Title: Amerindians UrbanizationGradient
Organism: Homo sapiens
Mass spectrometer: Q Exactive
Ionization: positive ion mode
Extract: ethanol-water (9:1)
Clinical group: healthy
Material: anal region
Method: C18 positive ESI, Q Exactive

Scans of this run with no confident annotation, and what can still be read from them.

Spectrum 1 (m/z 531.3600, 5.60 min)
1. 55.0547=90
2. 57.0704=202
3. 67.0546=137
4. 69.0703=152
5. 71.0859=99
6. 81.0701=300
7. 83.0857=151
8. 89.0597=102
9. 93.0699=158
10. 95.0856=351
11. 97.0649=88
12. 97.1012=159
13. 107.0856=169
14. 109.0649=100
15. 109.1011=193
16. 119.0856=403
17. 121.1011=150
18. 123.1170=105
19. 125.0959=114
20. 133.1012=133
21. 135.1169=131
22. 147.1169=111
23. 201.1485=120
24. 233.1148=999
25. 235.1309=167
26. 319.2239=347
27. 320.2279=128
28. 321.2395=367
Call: Small ions: 147.1169 C11H15+, 135.1169 C10H15+, 123.1170 C9H15+, 119.0856 C9H11+, 109.1011 C8H13+, 107.0856 C8H11+, 97.1012 C7H13+, 95.0856 C7H11+, 93.0699 C7H9+, 89.0597 C4H9O2+, 83.0857 C6H11+, 81.0701 C6H9+, 71.0859 C5H11+, 69.0703 C5H9+, 67.0546 C5H7+, 57.0704 C4H9+, 55.0547 C4H7+. Formula: undetermined. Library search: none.

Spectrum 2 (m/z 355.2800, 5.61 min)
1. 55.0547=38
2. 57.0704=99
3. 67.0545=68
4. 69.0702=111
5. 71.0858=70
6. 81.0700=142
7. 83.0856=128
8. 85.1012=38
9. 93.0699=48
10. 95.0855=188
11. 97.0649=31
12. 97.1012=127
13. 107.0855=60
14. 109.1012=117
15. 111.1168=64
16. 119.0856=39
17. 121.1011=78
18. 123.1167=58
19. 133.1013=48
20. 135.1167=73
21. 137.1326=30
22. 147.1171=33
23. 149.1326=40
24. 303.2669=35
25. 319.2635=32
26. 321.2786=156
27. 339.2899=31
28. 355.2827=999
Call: Best ion formula, uncertain: C19H40NaO4+. This ion alone may not settle the call.
Assigned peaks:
  55.0547 = C4H7+
  57.0704 = C4H9+
  67.0545 = C5H7+
  69.0702 = C5H9+
  71.0858 = C5H11+
  81.0700 = C6H9+
  83.0856 = C6H11+
  85.1012 = C6H13+
  93.0699 = C7H9+
  95.0855 = C7H11+
  97.0649 = C6H9O+
  97.1012 = C7H13+
  107.0855 = C8H11+
  109.1012 = C8H13+
  111.1168 = C8H15+
  119.0856 = C9H11+
  123.1167 = C9H15+
  135.1167 = C10H15+
  137.1326 = C10H17+
  147.1171 = C11H15+
  149.1326 = C11H17+
  355.2827 = C19H40NaO4+ precursor

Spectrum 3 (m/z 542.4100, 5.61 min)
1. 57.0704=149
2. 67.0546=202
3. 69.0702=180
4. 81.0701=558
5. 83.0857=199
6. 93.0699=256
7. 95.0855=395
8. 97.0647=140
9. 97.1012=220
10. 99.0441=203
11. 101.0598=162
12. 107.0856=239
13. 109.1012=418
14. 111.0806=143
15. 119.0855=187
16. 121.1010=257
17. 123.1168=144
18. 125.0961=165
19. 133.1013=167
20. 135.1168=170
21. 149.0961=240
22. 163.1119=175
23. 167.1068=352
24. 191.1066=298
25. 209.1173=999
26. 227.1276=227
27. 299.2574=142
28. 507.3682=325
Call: Small ions: 135.1168 C10H15+, 123.1168 C9H15+, 119.0855 C9H11+, 109.1012 C8H13+, 107.0856 C8H11+, 97.1012 C7H13+, 95.0855 C7H11+, 93.0699 C7H9+, 83.0857 C6H11+, 81.0701 C6H9+, 69.0702 C5H9+, 67.0546 C5H7+, 57.0704 C4H9+. Formula: undetermined. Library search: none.

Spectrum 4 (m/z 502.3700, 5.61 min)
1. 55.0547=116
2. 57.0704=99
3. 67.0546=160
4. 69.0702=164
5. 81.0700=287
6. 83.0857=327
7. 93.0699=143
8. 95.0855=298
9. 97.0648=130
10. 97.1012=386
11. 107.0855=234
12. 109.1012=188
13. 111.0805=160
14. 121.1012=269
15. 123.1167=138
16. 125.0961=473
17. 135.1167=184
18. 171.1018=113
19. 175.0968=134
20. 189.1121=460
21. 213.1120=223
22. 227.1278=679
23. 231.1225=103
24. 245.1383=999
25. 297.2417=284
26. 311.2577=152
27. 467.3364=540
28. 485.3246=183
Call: Small ions: 135.1167 C10H15+, 123.1167 C9H15+, 109.1012 C8H13+, 107.0855 C8H11+, 97.1012 C7H13+, 95.0855 C7H11+, 93.0699 C7H9+, 83.0857 C6H11+, 81.0700 C6H9+, 69.0702 C5H9+, 67.0546 C5H7+, 57.0704 C4H9+, 55.0547 C4H7+. Formula: undetermined. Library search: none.

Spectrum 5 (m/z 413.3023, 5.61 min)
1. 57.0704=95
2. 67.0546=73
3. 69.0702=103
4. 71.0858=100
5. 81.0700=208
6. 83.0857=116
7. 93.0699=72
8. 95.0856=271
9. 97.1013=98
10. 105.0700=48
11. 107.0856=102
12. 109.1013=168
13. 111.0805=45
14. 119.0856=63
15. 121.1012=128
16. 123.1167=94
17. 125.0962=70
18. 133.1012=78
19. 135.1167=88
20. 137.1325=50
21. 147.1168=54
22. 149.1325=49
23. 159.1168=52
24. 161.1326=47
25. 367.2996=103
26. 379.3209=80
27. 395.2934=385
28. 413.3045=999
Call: Best ion formula, uncertain: C27H41O3+. Possibly formed in the source.
Assigned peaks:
  57.0704 = C4H9+
  67.0546 = C5H7+
  69.0702 = C5H9+
  71.0858 = C5H11+
  81.0700 = C6H9+
  83.0857 = C6H11+
  93.0699 = C7H9+
  95.0856 = C7H11+
  97.1013 = C7H13+
  105.0700 = C8H9+
  107.0856 = C8H11+
  109.1013 = C8H13+
  111.0805 = C7H11O+
  119.0856 = C9H11+
  123.1167 = C9H15+
  135.1167 = C10H15+
  137.1325 = C10H17+
  147.1168 = C11H15+
  149.1325 = C11H17+
  159.1168 = C12H15+
  161.1326 = C12H17+
  367.2996 = C26H39O+ (CH2O2 lost)
  395.2934 = C27H39O2+ (H2O lost)
  413.3045 = C27H41O3+ precursor

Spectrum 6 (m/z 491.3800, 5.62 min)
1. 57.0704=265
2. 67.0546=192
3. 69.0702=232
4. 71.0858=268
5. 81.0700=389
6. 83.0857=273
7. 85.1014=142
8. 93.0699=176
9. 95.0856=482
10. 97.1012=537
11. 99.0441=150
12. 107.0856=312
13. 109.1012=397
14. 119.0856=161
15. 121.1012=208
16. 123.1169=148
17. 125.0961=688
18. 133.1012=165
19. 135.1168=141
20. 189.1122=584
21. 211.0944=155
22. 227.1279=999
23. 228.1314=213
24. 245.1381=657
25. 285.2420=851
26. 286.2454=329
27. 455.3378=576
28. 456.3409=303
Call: Small ions: 135.1168 C10H15+, 123.1169 C9H15+, 119.0856 C9H11+, 109.1012 C8H13+, 107.0856 C8H11+, 97.1012 C7H13+, 95.0856 C7H11+, 93.0699 C7H9+, 85.1014 C6H13+, 83.0857 C6H11+, 81.0700 C6H9+, 71.0858 C5H11+, 69.0702 C5H9+, 67.0546 C5H7+, 57.0704 C4H9+. Tentative formulas, best first: C24H51N4O6+ 0.12. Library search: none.

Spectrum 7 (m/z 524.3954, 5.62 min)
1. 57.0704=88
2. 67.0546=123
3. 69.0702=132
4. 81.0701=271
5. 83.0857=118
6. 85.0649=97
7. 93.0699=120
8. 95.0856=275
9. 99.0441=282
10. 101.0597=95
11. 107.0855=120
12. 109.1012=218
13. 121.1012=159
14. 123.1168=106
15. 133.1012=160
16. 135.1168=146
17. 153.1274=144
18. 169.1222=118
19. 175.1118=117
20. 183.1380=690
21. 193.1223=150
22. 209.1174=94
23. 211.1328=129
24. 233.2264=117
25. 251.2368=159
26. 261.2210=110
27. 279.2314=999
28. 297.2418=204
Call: Best ion formula, uncertain: C30H54NO6+. This ion alone may not settle the call.
Assigned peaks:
  57.0704 = C4H9+
  67.0546 = C5H7+
  69.0702 = C5H9+
  81.0701 = C6H9+
  83.0857 = C6H11+
  85.0649 = C5H9O+
  93.0699 = C7H9+
  95.0856 = C7H11+
  99.0441 = C5H7O2+
  101.0597 = C5H9O2+
  107.0855 = C8H11+
  109.1012 = C8H13+
  123.1168 = C9H15+
  135.1168 = C10H15+
  153.1274 = C10H17O+
  169.1222 = C10H17O2+
  175.1118 = C12H15O+
  183.1380 = C11H19O2+
  193.1223 = C12H17O2+
  209.1174 = C12H17O3+
  211.1328 = C12H19O3+
  233.2264 = C17H29+
  251.2368 = C17H31O+
  261.2210 = C18H29O+
  279.2314 = C18H31O2+
  297.2418 = C18H33O3+

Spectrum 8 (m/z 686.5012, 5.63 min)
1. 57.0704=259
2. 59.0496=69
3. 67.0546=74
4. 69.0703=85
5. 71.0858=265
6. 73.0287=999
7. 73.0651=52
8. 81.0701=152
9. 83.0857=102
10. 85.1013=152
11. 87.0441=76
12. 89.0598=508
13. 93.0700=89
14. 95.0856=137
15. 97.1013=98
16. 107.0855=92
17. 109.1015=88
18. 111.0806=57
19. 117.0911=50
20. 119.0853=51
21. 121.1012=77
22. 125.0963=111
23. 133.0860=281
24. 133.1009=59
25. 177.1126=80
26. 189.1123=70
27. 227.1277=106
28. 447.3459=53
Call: Likely formula C34H68O12 ([M+NH4]+, ion C34H72NO12+). Class: Carboxylic acids and derivatives. A better scan would help confirm this.
Ranked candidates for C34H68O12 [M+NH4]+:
  0.14 CCCCCCCCCCCCCOCCOCCOCCOCCOCCOCCOCCOCCOCCOCCC(=O)O
  0.10 CCCCCCCCCCCCCOCCOCCOCCOCCOCCOCCOCCOCCOCCOCCOC=O (in silico)
  0.76 other
Assigned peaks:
  57.0704 = C4H9+
  59.0496 = C3H7O+
  67.0546 = C5H7+
  69.0703 = C5H9+
  71.0858 = C5H11+
  73.0287 = C3H5O2+
  73.0651 = C4H9O+
  81.0701 = C6H9+
  83.0857 = C6H11+
  85.1013 = C6H13+
  87.0441 = C4H7O2+
  89.0598 = C4H9O2+
  93.0700 = C7H9+
  95.0856 = C7H11+
  97.1013 = C7H13+
  107.0855 = C8H11+
  109.1015 = C8H13+
  111.0806 = C7H11O+
  117.0911 = C6H13O2+
  119.0853 = C9H11+
  177.1126 = C8H17O4+
  189.1123 = C9H17O4+
  227.1277 = C12H19O4+

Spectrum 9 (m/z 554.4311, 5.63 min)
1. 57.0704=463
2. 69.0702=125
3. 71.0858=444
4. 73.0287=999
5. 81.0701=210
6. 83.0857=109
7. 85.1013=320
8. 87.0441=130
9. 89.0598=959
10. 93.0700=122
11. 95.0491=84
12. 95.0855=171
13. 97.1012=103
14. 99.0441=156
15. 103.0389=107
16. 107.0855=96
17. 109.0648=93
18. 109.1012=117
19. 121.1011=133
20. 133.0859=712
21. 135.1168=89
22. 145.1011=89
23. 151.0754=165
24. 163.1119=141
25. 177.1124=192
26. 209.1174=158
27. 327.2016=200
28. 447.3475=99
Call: Small ions: 145.1011 C11H13+, 135.1168 C10H15+, 109.1012 C8H13+, 107.0855 C8H11+, 103.0389 C4H7O3+, 97.1012 C7H13+, 95.0855 C7H11+, 93.0700 C7H9+, 89.0598 C4H9O2+, 87.0441 C4H7O2+, 85.1013 C6H13+, 83.0857 C6H11+, 81.0701 C6H9+, 73.0287 C3H5O2+, 71.0858 C5H11+, 69.0702 C5H9+, 57.0704 C4H9+. Often a marker: 89.0598 (polyethylene glycol unit); isomers are possible. Formula: undetermined. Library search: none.

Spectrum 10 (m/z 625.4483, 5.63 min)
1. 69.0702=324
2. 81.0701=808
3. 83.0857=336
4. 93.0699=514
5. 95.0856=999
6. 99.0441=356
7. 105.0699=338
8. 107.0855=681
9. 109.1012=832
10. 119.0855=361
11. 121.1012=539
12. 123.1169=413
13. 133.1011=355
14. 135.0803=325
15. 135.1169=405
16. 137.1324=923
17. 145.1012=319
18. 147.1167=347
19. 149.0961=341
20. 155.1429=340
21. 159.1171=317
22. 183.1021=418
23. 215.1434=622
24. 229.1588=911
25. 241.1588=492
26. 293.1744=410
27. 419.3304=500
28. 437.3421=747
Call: Best ion formula, uncertain: C32H65O11+. This ion alone may not settle the call.
Assigned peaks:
  69.0702 = C5H9+
  81.0701 = C6H9+
  83.0857 = C6H11+
  93.0699 = C7H9+
  95.0856 = C7H11+
  99.0441 = C5H7O2+
  105.0699 = C8H9+
  107.0855 = C8H11+
  109.1012 = C8H13+
  119.0855 = C9H11+
  123.1169 = C9H15+
  135.0803 = C9H11O+
  135.1169 = C10H15+
  137.1324 = C10H17+
  145.1012 = C11H13+
  147.1167 = C11H15+
  149.0961 = C10H13O+
  155.1429 = C10H19O+
  159.1171 = C12H15+
  183.1021 = C10H15O3+
  215.1434 = C15H19O+
  229.1588 = C16H21O+
  241.1588 = C17H21O+
  293.1744 = C17H25O4+

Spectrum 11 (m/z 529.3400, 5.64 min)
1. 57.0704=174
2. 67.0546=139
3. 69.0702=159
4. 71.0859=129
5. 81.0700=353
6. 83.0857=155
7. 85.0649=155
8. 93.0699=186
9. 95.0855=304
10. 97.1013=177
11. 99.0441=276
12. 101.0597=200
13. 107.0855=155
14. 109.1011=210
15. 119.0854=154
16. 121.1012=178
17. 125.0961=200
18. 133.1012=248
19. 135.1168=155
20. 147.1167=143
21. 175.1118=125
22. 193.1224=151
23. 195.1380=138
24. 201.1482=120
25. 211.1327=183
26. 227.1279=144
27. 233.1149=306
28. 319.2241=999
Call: Small ions: 147.1167 C11H15+, 135.1168 C10H15+, 119.0854 C9H11+, 109.1011 C8H13+, 107.0855 C8H11+, 97.1013 C7H13+, 95.0855 C7H11+, 93.0699 C7H9+, 83.0857 C6H11+, 81.0700 C6H9+, 71.0859 C5H11+, 69.0702 C5H9+, 67.0546 C5H7+, 57.0704 C4H9+. Formula: undetermined. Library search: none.

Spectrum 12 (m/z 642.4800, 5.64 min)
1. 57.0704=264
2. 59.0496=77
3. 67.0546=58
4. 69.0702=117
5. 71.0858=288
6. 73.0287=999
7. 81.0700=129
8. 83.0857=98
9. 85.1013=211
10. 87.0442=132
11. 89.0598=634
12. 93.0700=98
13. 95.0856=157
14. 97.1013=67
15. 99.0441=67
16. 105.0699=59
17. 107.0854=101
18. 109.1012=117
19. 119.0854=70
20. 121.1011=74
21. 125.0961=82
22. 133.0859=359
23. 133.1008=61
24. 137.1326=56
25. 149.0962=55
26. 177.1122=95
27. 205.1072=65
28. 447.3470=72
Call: Likely formula C32H64O11 ([M+NH4]+, ion C32H68NO11+). A better scan would help confirm this.
Ranked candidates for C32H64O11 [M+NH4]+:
  0.13 CCCCCCCCCCCCCOCCOCCOCCOCCOCCOCCOCCOCCOCCOC=O (in silico)
  0.05 CCCCCCCCCCCCCOCCOCCOCCOCCOCCOCCOCCOCCOCCC(=O)O
  0.82 other
Assigned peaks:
  57.0704 = C4H9+
  59.0496 = C3H7O+
  67.0546 = C5H7+
  69.0702 = C5H9+
  71.0858 = C5H11+
  73.0287 = C3H5O2+
  81.0700 = C6H9+
  83.0857 = C6H11+
  85.1013 = C6H13+
  87.0442 = C4H7O2+
  89.0598 = C4H9O2+
  93.0700 = C7H9+
  95.0856 = C7H11+
  97.1013 = C7H13+
  99.0441 = C5H7O2+
  105.0699 = C8H9+
  107.0854 = C8H11+
  109.1012 = C8H13+
  119.0854 = C9H11+
  137.1326 = C10H17+
  149.0962 = C10H13O+
  177.1122 = C8H17O4+
  205.1072 = C9H17O5+

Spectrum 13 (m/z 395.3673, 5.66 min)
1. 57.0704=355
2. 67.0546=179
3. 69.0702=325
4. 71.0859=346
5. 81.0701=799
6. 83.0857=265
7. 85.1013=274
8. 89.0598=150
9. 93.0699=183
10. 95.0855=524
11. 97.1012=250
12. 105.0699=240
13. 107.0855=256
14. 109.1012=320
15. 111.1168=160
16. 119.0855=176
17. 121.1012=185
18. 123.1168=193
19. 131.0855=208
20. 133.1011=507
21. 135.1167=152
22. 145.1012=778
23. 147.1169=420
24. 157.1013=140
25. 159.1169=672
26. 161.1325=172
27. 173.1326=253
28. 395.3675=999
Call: Likely formula C29H50O2 ([M+H-2H2O]+, ion C29H47+). Class: Steroids and steroid derivatives.
Assigned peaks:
  57.0704 = C4H9+
  67.0546 = C5H7+
  69.0702 = C5H9+
  71.0859 = C5H11+
  81.0701 = C6H9+
  83.0857 = C6H11+
  85.1013 = C6H13+
  93.0699 = C7H9+
  95.0855 = C7H11+
  97.1012 = C7H13+
  105.0699 = C8H9+
  107.0855 = C8H11+
  109.1012 = C8H13+
  111.1168 = C8H15+
  119.0855 = C9H11+
  123.1168 = C9H15+
  131.0855 = C10H11+
  135.1167 = C10H15+
  145.1012 = C11H13+
  147.1169 = C11H15+
  157.1013 = C12H13+
  159.1169 = C12H15+
  161.1325 = C12H17+
  173.1326 = C13H17+
  395.3675 = C29H47+ precursor

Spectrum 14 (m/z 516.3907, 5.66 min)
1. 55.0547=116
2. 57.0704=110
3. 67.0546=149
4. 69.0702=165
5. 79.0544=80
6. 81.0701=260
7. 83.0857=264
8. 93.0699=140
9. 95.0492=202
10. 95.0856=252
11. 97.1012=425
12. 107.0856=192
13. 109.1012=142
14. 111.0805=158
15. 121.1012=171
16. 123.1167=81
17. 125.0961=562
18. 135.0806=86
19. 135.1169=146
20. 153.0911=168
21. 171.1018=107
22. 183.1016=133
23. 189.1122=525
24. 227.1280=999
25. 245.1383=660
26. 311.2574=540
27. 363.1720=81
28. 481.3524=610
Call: Best ion formula, uncertain: C28H54NO7+.
Assigned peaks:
  55.0547 = C4H7+
  57.0704 = C4H9+
  67.0546 = C5H7+
  69.0702 = C5H9+
  79.0544 = C6H7+
  81.0701 = C6H9+
  83.0857 = C6H11+
  93.0699 = C7H9+
  95.0492 = C6H7O+
  95.0856 = C7H11+
  97.1012 = C7H13+
  107.0856 = C8H11+
  109.1012 = C8H13+
  111.0805 = C7H11O+
  123.1167 = C9H15+
  135.0806 = C9H11O+
  135.1169 = C10H15+
  153.0911 = C9H13O2+
  171.1018 = C9H15O3+
  183.1016 = C10H15O3+
  189.1122 = C9H17O4+
  227.1280 = C12H19O4+
  245.1383 = C12H21O5+
  311.2574 = C19H35O3+
  481.3524 = C28H49O6+ (H2O + NH3 lost)

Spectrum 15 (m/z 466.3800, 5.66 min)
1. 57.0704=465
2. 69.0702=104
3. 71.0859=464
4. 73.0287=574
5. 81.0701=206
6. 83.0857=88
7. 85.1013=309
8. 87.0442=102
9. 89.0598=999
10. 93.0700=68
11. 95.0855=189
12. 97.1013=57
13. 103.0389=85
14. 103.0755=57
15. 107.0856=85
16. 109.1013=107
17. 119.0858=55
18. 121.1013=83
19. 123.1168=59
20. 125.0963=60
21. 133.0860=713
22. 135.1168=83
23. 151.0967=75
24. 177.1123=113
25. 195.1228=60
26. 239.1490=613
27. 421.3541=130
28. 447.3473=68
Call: Small ions: 135.1168 C10H15+, 123.1168 C9H15+, 119.0858 C9H11+, 109.1013 C8H13+, 107.0856 C8H11+, 103.0389 C4H7O3+, 97.1013 C7H13+, 95.0855 C7H11+, 93.0700 C7H9+, 89.0598 C4H9O2+, 87.0442 C4H7O2+, 85.1013 C6H13+, 83.0857 C6H11+, 81.0701 C6H9+, 73.0287 C3H5O2+, 71.0859 C5H11+, 69.0702 C5H9+, 57.0704 C4H9+. Often a marker: 89.0598 (polyethylene glycol unit); isomers are possible. Formula: undetermined. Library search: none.
